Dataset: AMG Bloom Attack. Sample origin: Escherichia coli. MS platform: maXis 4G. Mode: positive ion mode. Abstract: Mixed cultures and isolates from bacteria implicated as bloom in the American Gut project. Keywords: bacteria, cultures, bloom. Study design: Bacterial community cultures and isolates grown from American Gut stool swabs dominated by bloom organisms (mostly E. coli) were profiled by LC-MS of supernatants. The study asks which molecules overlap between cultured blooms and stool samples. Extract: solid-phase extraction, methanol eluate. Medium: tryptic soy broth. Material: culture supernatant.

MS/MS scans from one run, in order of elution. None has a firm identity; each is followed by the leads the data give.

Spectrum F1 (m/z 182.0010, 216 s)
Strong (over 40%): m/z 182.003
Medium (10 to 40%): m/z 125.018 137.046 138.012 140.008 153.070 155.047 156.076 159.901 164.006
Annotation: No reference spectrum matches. No formula scored well.

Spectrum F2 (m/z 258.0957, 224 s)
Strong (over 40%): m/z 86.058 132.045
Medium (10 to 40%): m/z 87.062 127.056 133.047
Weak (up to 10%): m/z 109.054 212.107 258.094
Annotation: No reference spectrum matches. Ranked ion formulas (unconfirmed): C15H16NOS+ 0.55. Top candidate: [M+H]+ of C15H15NOS. Assuming C15H16NOS+: peaks explained: 212.107 C14H14NO+, 132.045 C8H6NO+, 127.056 C7H11S+, 86.058 C4H8NO+.

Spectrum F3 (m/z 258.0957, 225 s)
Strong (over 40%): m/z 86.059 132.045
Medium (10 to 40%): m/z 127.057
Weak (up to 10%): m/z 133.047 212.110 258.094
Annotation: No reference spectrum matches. Ranked ion formulas (unconfirmed): C15H16NOS+ 0.26. Small ions: 86.059 C4H8NO+.

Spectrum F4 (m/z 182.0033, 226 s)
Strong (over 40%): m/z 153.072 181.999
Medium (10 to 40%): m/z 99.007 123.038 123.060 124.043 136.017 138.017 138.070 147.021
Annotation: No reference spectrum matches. No formula scored well.

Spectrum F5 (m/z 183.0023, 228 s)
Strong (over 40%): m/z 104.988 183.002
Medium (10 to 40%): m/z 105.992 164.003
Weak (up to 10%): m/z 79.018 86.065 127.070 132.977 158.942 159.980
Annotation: Likely inorganic or metal-containing ion. A better scan would help confirm this.

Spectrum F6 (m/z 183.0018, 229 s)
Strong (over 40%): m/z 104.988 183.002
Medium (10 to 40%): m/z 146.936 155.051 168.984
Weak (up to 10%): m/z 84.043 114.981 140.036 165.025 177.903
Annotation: Likely inorganic or metal-containing ion. A better scan would help confirm this.

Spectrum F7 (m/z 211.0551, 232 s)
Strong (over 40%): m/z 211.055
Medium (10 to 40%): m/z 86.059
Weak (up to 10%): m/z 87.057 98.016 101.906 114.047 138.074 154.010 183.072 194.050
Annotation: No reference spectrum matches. Ranked ion formulas (unconfirmed): C9H11N2O2S+ 0.15.

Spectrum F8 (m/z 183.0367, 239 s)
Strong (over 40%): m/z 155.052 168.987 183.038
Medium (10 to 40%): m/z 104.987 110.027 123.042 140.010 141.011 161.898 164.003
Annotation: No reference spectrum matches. No formula scored well.

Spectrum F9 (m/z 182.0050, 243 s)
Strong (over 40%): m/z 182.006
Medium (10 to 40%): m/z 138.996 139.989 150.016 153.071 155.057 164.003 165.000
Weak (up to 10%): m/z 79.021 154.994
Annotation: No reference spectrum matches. No formula scored well. Losses from the precursor: HCN to 154.994.

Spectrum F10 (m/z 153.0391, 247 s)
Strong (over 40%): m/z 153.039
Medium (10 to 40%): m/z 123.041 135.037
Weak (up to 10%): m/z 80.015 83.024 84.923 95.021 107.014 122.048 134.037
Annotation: Best ion formula, uncertain: C5H5N4O2+. A better scan would help confirm this.

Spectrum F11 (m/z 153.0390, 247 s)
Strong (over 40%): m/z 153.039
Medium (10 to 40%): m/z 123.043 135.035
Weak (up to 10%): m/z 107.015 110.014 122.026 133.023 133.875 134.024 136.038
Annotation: Best ion formula, uncertain: C5H5N4O2+. A better scan would help confirm this.

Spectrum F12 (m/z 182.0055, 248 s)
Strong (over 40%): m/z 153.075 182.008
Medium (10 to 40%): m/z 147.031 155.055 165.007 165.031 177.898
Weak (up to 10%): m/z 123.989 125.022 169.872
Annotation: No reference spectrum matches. No formula scored well.

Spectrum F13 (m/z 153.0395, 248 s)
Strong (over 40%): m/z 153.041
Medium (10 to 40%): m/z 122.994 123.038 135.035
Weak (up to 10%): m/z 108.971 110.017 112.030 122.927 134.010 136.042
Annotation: Best ion formula, uncertain: C5H5N4O2+. A better scan would help confirm this.

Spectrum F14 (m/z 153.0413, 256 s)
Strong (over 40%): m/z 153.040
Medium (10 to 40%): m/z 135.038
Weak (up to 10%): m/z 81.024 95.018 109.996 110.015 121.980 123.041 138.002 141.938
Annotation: Best ion formula, uncertain: C5H5N4O2+. A better scan would help confirm this.

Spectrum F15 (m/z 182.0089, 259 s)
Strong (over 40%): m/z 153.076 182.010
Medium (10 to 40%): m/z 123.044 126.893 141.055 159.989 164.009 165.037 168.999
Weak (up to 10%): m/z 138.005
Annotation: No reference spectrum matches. No formula scored well.
